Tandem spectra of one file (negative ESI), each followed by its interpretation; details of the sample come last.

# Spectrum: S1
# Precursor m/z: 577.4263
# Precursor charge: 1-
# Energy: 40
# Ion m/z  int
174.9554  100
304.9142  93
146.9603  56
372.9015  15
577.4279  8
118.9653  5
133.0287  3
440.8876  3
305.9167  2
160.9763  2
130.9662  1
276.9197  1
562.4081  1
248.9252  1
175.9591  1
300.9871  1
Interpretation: Composition C38H57O4-; not identified further. This scan alone may not settle the call. Much of the strong signal is not assigned to this ion. The spectrum may be mixed. Eluted at 687 s.

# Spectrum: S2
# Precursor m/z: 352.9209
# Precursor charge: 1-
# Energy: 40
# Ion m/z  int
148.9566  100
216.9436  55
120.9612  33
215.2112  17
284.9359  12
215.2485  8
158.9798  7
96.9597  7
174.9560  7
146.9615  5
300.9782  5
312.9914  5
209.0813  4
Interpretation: Reads as inorganic or metal-containing ion. (p = 0.80) The spectrum may be mixed. Eluted at 687 s.

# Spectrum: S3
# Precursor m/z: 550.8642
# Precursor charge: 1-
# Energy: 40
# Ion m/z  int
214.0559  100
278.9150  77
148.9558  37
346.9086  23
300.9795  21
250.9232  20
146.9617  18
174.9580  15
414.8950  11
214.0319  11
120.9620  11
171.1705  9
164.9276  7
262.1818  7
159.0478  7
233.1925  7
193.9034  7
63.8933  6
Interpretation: Reads as inorganic or metal-containing ion. (p = 0.65). Eluted at 689 s.

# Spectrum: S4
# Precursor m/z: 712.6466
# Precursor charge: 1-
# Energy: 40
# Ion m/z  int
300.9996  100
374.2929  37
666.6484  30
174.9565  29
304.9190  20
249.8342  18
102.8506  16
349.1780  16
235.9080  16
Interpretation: Best ion formula, uncertain: C43H86NO6-. The spectrum may be mixed. Eluted at 690 s.

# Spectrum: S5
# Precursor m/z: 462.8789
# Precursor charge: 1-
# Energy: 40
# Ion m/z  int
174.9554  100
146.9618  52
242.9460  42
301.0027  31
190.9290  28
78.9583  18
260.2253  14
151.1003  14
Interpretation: Reads as inorganic or metal-containing ion. (p = 0.80). Eluted at 689 s.

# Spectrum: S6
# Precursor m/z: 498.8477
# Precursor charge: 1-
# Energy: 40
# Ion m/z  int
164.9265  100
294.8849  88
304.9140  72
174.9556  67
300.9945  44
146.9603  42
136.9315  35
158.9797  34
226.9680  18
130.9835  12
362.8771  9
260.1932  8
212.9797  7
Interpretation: Reads as inorganic or metal-containing ion. (p = 0.80). Eluted at 691 s.

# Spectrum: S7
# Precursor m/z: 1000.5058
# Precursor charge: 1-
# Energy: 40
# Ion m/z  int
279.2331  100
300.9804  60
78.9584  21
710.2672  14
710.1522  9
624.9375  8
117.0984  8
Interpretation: Best ion formula, uncertain: C48H80N3O15P2-. The spectrum may be mixed. Eluted at 688 s.

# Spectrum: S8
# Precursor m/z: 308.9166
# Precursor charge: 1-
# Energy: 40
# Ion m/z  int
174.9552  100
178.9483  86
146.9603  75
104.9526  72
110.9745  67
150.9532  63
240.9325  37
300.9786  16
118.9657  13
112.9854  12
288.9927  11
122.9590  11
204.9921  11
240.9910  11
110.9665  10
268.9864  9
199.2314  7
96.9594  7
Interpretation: Reads as inorganic or metal-containing ion. (p = 0.80) The spectrum may be mixed. Eluted at 685 s.

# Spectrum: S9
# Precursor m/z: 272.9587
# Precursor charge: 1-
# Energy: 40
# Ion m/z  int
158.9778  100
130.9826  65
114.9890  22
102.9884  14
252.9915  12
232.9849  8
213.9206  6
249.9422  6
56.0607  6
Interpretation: Reads as inorganic or metal-containing ion. (p = 0.80). Eluted at 689 s.

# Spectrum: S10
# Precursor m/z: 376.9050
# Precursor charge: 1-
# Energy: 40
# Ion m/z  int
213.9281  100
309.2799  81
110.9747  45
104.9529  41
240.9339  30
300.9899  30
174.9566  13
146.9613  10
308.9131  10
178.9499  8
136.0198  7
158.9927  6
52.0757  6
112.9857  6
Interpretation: Reads as inorganic or metal-containing ion. (p = 0.65) The spectrum may be mixed. Eluted at 684 s.

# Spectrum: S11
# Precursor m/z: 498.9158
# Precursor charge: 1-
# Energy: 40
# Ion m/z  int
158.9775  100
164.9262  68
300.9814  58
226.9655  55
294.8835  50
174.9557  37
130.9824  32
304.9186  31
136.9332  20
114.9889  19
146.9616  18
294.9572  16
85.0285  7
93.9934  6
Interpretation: Reads as inorganic or metal-containing ion. (p = 0.80). Eluted at 686 s.

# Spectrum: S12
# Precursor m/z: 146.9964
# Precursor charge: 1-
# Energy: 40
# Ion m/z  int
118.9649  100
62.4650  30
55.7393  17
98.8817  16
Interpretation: Precursor loses C2H4 to 118.9649. Best ion formula, uncertain: C4H4ClN2O2-. This scan alone may not settle the call. (p = 0.81). Eluted at 687 s.

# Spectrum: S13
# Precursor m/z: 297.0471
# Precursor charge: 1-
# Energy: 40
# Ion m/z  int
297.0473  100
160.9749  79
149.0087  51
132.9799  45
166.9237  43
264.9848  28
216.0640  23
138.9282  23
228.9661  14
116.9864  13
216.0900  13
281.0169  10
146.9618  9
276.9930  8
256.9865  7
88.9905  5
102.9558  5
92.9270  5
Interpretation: Reads as inorganic or metal-containing ion. (p = 0.80) The spectrum may be mixed. Eluted at 686 s.

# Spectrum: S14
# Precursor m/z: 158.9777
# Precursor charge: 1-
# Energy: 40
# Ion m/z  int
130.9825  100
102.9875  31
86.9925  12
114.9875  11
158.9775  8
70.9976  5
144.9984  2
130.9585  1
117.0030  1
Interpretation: Precursor loses CO to 130.9825, CO2 to 114.9875. Eluted at 684 s.

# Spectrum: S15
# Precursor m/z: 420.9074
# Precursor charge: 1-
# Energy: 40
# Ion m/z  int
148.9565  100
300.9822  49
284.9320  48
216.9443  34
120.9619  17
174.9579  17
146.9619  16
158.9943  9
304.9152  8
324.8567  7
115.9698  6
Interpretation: Reads as inorganic or metal-containing ion. (p = 0.80). Eluted at 685 s.

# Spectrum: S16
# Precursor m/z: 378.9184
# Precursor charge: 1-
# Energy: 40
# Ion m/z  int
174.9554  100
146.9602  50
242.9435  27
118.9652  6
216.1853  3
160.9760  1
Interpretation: Reads as inorganic or metal-containing ion. (p = 0.80). Eluted at 688 s.

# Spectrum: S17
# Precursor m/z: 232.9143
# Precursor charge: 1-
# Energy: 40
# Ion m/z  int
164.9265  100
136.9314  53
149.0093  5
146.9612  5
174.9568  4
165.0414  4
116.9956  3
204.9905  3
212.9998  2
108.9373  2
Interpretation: Reads as inorganic or metal-containing ion. (p = 0.80). Eluted at 687 s.

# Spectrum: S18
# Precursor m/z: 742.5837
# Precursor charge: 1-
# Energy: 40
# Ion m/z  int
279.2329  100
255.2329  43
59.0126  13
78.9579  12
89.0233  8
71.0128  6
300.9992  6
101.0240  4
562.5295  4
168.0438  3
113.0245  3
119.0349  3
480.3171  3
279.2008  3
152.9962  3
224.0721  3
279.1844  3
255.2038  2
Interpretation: Main product ions: 89.0233 C3H5O3-, 71.0128 C3H3O2-, 59.0126 C2H3O2-. Best ion formula, uncertain: C42H80NO9-. The spectrum may be mixed. Eluted at 687 s.

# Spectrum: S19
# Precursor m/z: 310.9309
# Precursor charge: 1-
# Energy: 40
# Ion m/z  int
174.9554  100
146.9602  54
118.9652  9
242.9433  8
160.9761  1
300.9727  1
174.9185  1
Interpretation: Reads as inorganic or metal-containing ion. (p = 0.80). Eluted at 690 s.

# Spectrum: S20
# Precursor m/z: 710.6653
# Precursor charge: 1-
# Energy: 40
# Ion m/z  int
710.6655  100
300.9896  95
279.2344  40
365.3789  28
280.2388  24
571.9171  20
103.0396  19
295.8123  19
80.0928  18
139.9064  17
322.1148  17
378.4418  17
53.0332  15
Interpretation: Best ion formula, uncertain: C44H88NO5-. This scan alone may not settle the call. Much of the strong signal is not assigned to this ion. Eluted at 687 s.

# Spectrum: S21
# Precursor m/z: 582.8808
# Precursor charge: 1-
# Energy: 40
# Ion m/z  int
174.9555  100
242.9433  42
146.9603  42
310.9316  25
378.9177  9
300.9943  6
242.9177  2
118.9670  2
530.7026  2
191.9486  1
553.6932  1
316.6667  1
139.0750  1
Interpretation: Reads as inorganic or metal-containing ion. (p = 0.80). Eluted at 690 s.

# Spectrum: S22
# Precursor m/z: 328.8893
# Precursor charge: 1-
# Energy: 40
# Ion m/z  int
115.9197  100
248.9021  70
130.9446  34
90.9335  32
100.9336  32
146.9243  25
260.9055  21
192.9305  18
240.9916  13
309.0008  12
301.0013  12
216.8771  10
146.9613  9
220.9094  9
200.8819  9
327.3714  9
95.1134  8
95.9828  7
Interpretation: Reads as inorganic or metal-containing ion. (p = 0.80). Eluted at 690 s.

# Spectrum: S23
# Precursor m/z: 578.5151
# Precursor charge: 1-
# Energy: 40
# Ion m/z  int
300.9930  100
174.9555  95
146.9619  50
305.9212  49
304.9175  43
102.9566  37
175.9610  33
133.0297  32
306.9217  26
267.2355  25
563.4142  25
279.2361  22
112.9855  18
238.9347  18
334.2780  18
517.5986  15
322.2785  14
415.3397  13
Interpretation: Best ion formula, uncertain: C36H68NO4-. Another ion of the same compound would help confirm this. Much of the strong signal is not assigned to this ion. The spectrum may be mixed. Eluted at 685 s.

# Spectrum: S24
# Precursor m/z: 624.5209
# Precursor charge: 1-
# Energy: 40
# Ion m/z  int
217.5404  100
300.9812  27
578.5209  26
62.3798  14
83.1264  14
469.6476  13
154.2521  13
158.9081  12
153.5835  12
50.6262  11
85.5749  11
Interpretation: Best ion formula, uncertain: C37H70NO6-. Much of the strong signal is not assigned to this ion. Eluted at 686 s.

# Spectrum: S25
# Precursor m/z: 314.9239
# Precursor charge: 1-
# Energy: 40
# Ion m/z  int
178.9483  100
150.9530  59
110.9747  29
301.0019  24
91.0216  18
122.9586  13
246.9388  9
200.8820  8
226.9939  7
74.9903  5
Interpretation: Reads as inorganic or metal-containing ion. (p = 0.80). Eluted at 690 s.

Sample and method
Sample origin: Triticum aestivum
Acquired on: Thermo Q Exactive HF-X Orbitrap
Study design: Two high-quality wheat cultivars with different processing quality were compared by untargeted metabolomics of mature grains. The design compares cultivar ZM7698 with ZM22 (the control), with six replicates each, in positive and negative ionisation modes.
Sample: extract: 80% methanol; strain: Zhoumai 22; method: negative polarity, C18; material: grain; sample source: wheat grains
Title: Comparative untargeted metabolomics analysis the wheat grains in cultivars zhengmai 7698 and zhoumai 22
